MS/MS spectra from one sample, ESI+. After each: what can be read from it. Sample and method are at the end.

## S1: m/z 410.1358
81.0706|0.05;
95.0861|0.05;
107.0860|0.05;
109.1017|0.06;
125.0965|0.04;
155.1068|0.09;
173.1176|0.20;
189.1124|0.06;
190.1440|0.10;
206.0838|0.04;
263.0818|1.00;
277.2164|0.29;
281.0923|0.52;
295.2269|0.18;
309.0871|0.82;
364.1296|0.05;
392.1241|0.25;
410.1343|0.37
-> C21H20N3O6+; most likely C21H19N3O6 as [M+H]+. No structure assigned. Confidence 0.77. RT 356 s.
Possible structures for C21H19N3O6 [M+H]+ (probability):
  CC(O)C(NC(=O)c1cc2c([nH]c3ccccc32)c(-c2ccc(CO)o2)n1)C(=O)O (in silico): 15%
  none of these: 85%
Peak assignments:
  m/z 410.1343 precursor
  m/z 392.1241 C21H18N3O5+ loss of H2O
  m/z 364.1296 C20H18N3O4+ loss of CH2O2
  m/z 309.0871 C17H13N2O4+
  m/z 281.0923 C16H13N2O3+
  m/z 263.0818 C16H11N2O2+
  m/z 125.0965 C8H13O+
  m/z 109.1017 C8H13+
  m/z 107.0860 C8H11+
  m/z 95.0861 C7H11+
  m/z 81.0706 C6H9+

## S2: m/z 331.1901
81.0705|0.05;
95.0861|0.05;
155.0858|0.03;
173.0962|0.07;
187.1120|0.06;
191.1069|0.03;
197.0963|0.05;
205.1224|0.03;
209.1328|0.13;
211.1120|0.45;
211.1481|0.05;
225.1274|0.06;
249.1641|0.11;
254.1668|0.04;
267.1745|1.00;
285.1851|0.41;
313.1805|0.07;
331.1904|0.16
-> [M+H]+ of C20H26O4; a weak lead is 15-Hydroxy-7-oxodehydroabietic acid, CC(C)(O)c1ccc2c(c1)C(=O)CC1C(C)(C(=O)O)CCCC21C or something close to it. Class: Prenol lipids. Confidence 0.67. RT 349 s.
Possible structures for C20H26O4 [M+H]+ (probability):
  15-Hydroxy-7-oxodehydroabietic acid, CC(C)(O)c1ccc2c(c1)C(=O)CC1C(C)(C(=O)O)CCCC21C: 24%
  C=C(CO)c1ccc2c(c1)C(O)CC1C(C)(C(=O)O)CCCC21C: 12%
  none of these: 64%
Peak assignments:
  m/z 331.1904 precursor
  m/z 313.1805 C20H25O3+ loss of H2O
  m/z 285.1851 C19H25O2+ loss of CH2O2
  m/z 267.1745 C19H23O+ loss of CH2O2 + H2O
  m/z 249.1641 C19H21+ loss of CH6O4
  m/z 225.1274 C16H17O+
  m/z 211.1481 C16H19+
  m/z 211.1120 C15H15O+
  m/z 209.1328 C16H17+
  m/z 197.0963 C14H13O+
  m/z 187.1120 C13H15O+
  m/z 173.0962 C12H13O+
  m/z 95.0861 C7H11+
  m/z 81.0705 C6H9+

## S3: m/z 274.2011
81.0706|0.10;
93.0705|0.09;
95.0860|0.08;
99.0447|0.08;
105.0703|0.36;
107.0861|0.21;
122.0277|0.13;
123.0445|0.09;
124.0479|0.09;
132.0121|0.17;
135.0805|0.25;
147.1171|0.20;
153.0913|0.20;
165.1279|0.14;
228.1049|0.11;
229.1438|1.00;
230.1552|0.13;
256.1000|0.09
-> Ion formula probably C14H28NO4+. This scan alone may not settle the call. Confidence 0.79. RT 349 s.
Peak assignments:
  m/z 229.1438 C12H21O4+ loss of C2H7N
  m/z 165.1279 C11H17O+
  m/z 147.1171 C11H15+
  m/z 135.0805 C9H11O+
  m/z 123.0445 C7H7O2+
  m/z 107.0861 C8H11+
  m/z 105.0703 C8H9+
  m/z 99.0447 C5H7O2+
  m/z 95.0860 C7H11+
  m/z 93.0705 C7H9+
  m/z 81.0706 C6H9+

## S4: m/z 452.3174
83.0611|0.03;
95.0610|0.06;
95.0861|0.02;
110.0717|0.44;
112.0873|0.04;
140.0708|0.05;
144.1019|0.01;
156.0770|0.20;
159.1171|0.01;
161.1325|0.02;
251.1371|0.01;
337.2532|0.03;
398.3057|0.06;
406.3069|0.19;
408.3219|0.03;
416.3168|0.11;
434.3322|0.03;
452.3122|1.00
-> Low-mass fragments fit 156.0770 C6H10N3O2+, 140.0708 C7H10NO2+, 95.0610 C5H7N2+, 83.0611 C4H7N2+. RT 352 s.

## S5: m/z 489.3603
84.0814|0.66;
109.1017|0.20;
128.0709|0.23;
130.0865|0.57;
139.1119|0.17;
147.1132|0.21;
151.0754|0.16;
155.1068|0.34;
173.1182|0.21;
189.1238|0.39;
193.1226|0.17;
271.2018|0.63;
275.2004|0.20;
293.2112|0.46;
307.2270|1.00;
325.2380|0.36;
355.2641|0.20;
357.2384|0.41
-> Low-mass fragments fit 173.1182 C9H17O3+, 147.1132 C6H15N2O2+, 130.0865 C6H12NO2+, 128.0709 C6H10NO2+, 109.1017 C8H13+, 84.0814 C5H10N+. RT 356 s.

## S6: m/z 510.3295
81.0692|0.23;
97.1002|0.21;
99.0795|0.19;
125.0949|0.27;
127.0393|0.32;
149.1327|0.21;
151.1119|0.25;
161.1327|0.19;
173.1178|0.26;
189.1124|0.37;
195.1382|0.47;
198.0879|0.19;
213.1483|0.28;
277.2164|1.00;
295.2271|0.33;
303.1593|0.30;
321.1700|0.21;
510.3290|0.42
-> C24H48NO10+; most likely C24H44O10 as [M+NH4]+. No structure assigned. Confidence 0.86. RT 354 s.
Peak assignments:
  m/z 510.3290 precursor
  m/z 277.2164 C18H29O2+
  m/z 213.1483 C12H21O3+
  m/z 195.1382 C12H19O2+
  m/z 189.1124 C9H17O4+
  m/z 173.1178 C9H17O3+
  m/z 161.1327 C12H17+
  m/z 151.1119 C10H15O+
  m/z 149.1327 C11H17+
  m/z 127.0393 C6H7O3+
  m/z 81.0692 C6H9+

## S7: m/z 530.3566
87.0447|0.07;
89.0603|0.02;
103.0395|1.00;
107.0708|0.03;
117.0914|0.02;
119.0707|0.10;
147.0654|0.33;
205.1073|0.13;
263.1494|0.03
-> Low-mass fragments fit 119.0707 C5H11O3+, 103.0395 C4H7O3+, 87.0447 C4H7O2+. Candidate ion formulas, none certain: C26H54NNaO6P+, score 0.10. RT 353 s.

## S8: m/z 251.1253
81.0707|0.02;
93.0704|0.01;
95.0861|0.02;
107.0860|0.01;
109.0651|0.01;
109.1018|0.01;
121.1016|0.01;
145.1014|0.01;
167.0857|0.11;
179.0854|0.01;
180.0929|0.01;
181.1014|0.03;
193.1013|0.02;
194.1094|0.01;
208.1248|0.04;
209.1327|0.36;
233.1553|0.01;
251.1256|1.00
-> The ion is C12H20NaO4+. This ion alone may not settle the call. RT 354 s.

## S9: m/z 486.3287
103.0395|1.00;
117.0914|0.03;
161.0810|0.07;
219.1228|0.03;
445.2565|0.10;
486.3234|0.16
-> Low-mass fragments fit 103.0395 C4H7O3+. Candidate ion formulas, none certain: C22H48NO10+, score 0.22. RT 350 s.

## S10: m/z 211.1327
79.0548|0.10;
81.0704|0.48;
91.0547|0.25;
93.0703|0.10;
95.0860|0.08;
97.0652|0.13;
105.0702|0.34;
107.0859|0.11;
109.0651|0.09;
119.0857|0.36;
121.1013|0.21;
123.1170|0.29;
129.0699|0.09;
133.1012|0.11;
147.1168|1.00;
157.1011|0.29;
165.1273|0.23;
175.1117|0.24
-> Tentatively the lipid FA 12:2;O2 (C12H20O4, [M+H-H2O]+). Confidence 0.50. RT 348 s.
Peak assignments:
  m/z 175.1117 C12H15O+ loss of 2 H2O
  m/z 165.1273 C11H17O+ loss of CH2O2
  m/z 157.1011 C12H13+ loss of 3 H2O
  m/z 147.1168 C11H15+ loss of CH2O2 + H2O
  m/z 133.1012 C10H13+ loss of C2H6O3
  m/z 129.0699 C10H9+ loss of C2H10O3
  m/z 123.1170 C9H15+ loss of C3H4O3
  m/z 121.1013 C9H13+ loss of C3H6O3
  m/z 119.0857 C9H11+ loss of C3H8O3
  m/z 109.0651 C7H9O+
  m/z 107.0859 C8H11+
  m/z 105.0702 C8H9+
  m/z 97.0652 C6H9O+
  m/z 95.0860 C7H11+
  m/z 93.0703 C7H9+
  m/z 91.0547 C7H7+
  m/z 81.0704 C6H9+
  m/z 79.0548 C6H7+

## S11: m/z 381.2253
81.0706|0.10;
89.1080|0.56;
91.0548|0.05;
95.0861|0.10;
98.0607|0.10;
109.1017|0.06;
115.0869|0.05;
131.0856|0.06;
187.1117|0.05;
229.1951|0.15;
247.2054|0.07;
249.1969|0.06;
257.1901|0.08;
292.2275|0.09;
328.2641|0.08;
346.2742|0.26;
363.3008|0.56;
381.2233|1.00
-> Ion formula probably C19H34NaO6+. This scan alone may not settle the call. RT 360 s.

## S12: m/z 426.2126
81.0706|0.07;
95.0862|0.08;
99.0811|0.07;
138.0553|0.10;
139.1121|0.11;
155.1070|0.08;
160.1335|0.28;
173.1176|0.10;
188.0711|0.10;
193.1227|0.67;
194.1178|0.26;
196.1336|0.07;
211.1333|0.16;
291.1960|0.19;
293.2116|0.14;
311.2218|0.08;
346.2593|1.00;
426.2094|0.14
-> Ion formula probably C21H32NO8+. This spectrum alone may not be enough to confirm it. Confidence 0.57. RT 352 s.
Peak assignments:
  m/z 426.2094 precursor
  m/z 311.2218 C18H31O4+
  m/z 293.2116 C18H29O3+
  m/z 291.1960 C18H27O3+
  m/z 211.1333 C12H19O3+
  m/z 196.1336 C11H18NO2+
  m/z 194.1178 C11H16NO2+
  m/z 193.1227 C12H17O2+
  m/z 188.0711 C11H10NO2+
  m/z 173.1176 C9H17O3+
  m/z 160.1335 C8H18NO2+
  m/z 155.1070 C9H15O2+
  m/z 139.1121 C9H15O+
  m/z 99.0811 C6H11O+
  m/z 95.0862 C7H11+
  m/z 81.0706 C6H9+

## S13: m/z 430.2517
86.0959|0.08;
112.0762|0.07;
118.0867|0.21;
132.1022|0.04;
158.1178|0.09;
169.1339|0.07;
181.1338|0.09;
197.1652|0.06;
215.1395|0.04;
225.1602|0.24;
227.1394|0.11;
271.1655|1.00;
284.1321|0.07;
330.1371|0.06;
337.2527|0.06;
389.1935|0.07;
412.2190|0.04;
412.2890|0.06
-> Low-mass fragments fit 169.1339 C9H17N2O+, 158.1178 C8H16NO2+, 118.0867 C5H12NO2+, 112.0762 C6H10NO+, 86.0959 C5H12N+. RT 352 s.

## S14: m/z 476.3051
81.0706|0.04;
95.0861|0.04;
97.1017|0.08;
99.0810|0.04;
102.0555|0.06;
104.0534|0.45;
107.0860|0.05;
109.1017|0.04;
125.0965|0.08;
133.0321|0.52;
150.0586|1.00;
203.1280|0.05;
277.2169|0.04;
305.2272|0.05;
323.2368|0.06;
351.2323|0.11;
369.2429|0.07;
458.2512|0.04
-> Low-mass fragments fit 125.0965 C8H13O+, 107.0860 C8H11+, 102.0555 C4H8NO2+, 97.1017 C7H13+. RT 355 s.

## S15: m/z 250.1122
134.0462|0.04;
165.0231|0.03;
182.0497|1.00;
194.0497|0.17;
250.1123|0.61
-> Tentatively N-(3-methylbut-2-enyl)-2-methylsulfanyl-7H-purin-6-amine, CSc1nc(NCC=C(C)C)c2[nH]cnc2n1 (C11H15N5S, [M+H]+). Confidence 0.61. RT 358 s.
Possible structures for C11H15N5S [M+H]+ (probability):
  N-(3-methylbut-2-enyl)-2-methylsulfanyl-7H-purin-6-amine, CSc1nc(NCC=C(C)C)c2[nH]cnc2n1: 61%
  none of these: 39%
Peak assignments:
  m/z 250.1123 precursor
  m/z 194.0497 C7H8N5S+ loss of C4H8
  m/z 182.0497 C6H8N5S+ loss of C5H8
  m/z 134.0462 C5H4N5+

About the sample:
Organism: Mus musculus
Acquired on: Q Exactive
Study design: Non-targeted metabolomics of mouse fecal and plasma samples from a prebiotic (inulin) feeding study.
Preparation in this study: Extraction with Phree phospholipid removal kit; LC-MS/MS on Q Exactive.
Extract: Phree phospholipid removal kit
Material: feces
Treatment: inulin prebiotic
Project: Plasma and Fecal Samples
Accession: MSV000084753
